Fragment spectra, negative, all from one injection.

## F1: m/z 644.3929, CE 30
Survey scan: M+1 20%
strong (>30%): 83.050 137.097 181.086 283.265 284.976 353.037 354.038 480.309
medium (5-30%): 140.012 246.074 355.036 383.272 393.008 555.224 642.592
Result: A weak lead: PE 28:3;O, C33H60NO9P, [M-H]-. It comes off at 272 s.
Peak assignments: m/z 83.050 C5H7O-; m/z 137.097 C9H13O-; m/z 140.012 C2H7NO4P-; m/z 181.086 C10H13O3-; m/z 246.074 C6H17NO7P-; m/z 283.265 C18H35O2-; m/z 383.272 C22H40O3P-; m/z 480.309 C23H47NO7P-

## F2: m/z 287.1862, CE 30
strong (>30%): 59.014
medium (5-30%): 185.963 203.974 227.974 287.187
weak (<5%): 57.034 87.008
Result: The ion is C15H27O5-. A better scan would help confirm this. The spectrum may be mixed. It comes off at 272 s.
Peak assignments: m/z 57.034 C3H5O-; m/z 59.014 C2H3O2-; m/z 87.008 C3H3O3-; m/z 287.187 precursor

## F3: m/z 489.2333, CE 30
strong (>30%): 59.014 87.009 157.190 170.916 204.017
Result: Tentative composition C23H37O11-. This ion alone may not settle the call. The spectrum may be mixed. It comes off at 272 s.
Peak assignments: m/z 59.014 C2H3O2-; m/z 87.009 C3H3O3-

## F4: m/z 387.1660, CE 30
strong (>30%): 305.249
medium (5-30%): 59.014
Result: Tentative composition C18H27O9-. A better scan would help confirm this. Some main peaks are unassigned, so the spectrum may be mixed. The spectrum may be mixed. It comes off at 272 s.

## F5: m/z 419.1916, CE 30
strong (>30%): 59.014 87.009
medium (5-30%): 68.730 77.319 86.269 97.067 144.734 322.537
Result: The ion is C19H31O10-. A better scan would help confirm this. The spectrum may be mixed. It comes off at 272 s.
Peak assignments: m/z 59.014 C2H3O2-; m/z 87.009 C3H3O3-; m/z 97.067 C6H9O-

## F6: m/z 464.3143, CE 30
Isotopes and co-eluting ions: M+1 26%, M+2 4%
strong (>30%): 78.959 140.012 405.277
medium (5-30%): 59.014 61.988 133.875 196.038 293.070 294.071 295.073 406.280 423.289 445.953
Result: Tentative composition C23H47NO6P-. It comes off at 272 s.
Peak assignments: m/z 59.014 C2H3O2-; m/z 78.959 O3P-; m/z 140.012 C2H7NO4P-; m/z 196.038 C5H11NO5P-; m/z 405.277 C21H42O5P- (loss of C2H5NO); m/z 423.289 C21H44O6P- (loss of C2H3N)

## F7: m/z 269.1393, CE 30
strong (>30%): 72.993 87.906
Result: Tentative composition C14H21O5-. A better scan would help confirm this. The spectrum may be mixed. It comes off at 272 s.
Peak assignments: m/z 72.993 C2HO3-

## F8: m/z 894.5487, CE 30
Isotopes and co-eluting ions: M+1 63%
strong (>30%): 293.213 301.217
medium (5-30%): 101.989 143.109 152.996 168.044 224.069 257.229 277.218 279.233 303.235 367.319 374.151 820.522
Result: [M+CH3COO]- of C46H78NO10P; a weak lead is CCCCCC=CCC=CCC=CC=CC(O)CCCC(=O)OC(COC(=O)CCCCCCCCc1oc(CCC)c(C)c1C)COP(=O)([O-])OCC[N+](C)(C)C or something close to it. It comes off at 273 s.
Peak assignments: m/z 152.996 C3H6O5P-; m/z 168.044 C4H11NO4P-; m/z 224.069 C7H15NO5P-; m/z 277.218 C18H29O2-; m/z 279.233 C18H31O2-; m/z 293.213 C18H29O3-; m/z 301.217 C20H29O2-

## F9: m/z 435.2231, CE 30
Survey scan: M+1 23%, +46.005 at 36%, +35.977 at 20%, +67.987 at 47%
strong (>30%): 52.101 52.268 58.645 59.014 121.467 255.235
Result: The ion is C20H35O10-. This ion alone may not settle the call. It comes off at 273 s.

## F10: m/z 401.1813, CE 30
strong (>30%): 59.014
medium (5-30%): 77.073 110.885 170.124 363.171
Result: Tentative composition C19H29O9-. The spectrum may be mixed. It comes off at 273 s.
Peak assignments: m/z 59.014 C2H3O2-

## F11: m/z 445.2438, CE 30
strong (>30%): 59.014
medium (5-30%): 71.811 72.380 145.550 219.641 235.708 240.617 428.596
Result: Tentative composition C22H37O9-. A better scan would help confirm this. Some main peaks are unassigned, so the spectrum may be mixed. The spectrum may be mixed. It comes off at 273 s.

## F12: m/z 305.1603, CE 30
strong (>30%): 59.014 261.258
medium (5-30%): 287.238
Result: Tentative composition C14H25O7-. The spectrum may be mixed. It comes off at 273 s.
Peak assignments: m/z 59.014 C2H3O2-

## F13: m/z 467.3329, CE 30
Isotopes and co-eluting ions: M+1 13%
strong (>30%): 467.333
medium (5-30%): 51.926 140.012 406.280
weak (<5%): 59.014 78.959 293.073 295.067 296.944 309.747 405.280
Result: Tentative composition C23H49NO6P-. The selected precursor is its M+1 isotope peak. It comes off at 273 s.

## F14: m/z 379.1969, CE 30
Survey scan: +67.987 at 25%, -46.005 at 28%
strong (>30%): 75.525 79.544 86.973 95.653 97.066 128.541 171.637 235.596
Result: Tentative composition C17H31O9-. A better scan would help confirm this. Some main peaks are unassigned, so the spectrum may be mixed. It comes off at 273 s.

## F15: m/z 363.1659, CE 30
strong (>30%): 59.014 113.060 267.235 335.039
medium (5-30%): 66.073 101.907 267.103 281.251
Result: Tentative composition C16H27O9-. A better scan would help confirm this. Some main peaks are unassigned, so the spectrum may be mixed. The spectrum may be mixed. It comes off at 273 s.

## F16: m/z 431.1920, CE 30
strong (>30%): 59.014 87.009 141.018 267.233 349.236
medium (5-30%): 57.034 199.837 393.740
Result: The ion is C20H31O10-. A better scan would help confirm this. The spectrum may be mixed. It comes off at 274 s.
Peak assignments: m/z 57.034 C3H5O-; m/z 59.014 C2H3O2-; m/z 87.009 C3H3O3-

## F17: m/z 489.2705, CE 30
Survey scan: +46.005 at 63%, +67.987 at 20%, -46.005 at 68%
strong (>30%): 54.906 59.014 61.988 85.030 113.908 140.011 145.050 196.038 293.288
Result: Tentative composition C24H41O10-. A better scan would help confirm this. It comes off at 274 s.
Peak assignments: m/z 59.014 C2H3O2-; m/z 85.030 C4H5O2-; m/z 140.011 C6H4O4-•; m/z 145.050 C6H9O4-; m/z 196.038 C9H8O5-•

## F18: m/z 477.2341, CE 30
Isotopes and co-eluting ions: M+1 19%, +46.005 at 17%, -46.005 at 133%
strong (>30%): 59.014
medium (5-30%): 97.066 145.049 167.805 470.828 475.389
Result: Tentative composition C22H37O11-. A better scan would help confirm this. It comes off at 274 s.
Peak assignments: m/z 59.014 C2H3O2-; m/z 97.066 C6H9O-

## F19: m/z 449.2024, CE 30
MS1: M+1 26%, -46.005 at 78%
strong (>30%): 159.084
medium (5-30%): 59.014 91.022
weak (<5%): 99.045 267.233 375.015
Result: Tentative composition C20H33O11-. This ion alone may not settle the call. Some main peaks are unassigned, so the spectrum may be mixed. It comes off at 274 s.

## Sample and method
Mass spectrometer: Thermo Orbitrap ID-X Tribrid
Study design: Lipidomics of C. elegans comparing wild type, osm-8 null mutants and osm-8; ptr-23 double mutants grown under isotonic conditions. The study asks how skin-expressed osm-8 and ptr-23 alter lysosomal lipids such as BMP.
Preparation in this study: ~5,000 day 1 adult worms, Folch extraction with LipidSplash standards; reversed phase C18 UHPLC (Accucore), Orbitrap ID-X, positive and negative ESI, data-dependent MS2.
Run type: pooled QC
Method: negative mode lipidomics, C18
Sample: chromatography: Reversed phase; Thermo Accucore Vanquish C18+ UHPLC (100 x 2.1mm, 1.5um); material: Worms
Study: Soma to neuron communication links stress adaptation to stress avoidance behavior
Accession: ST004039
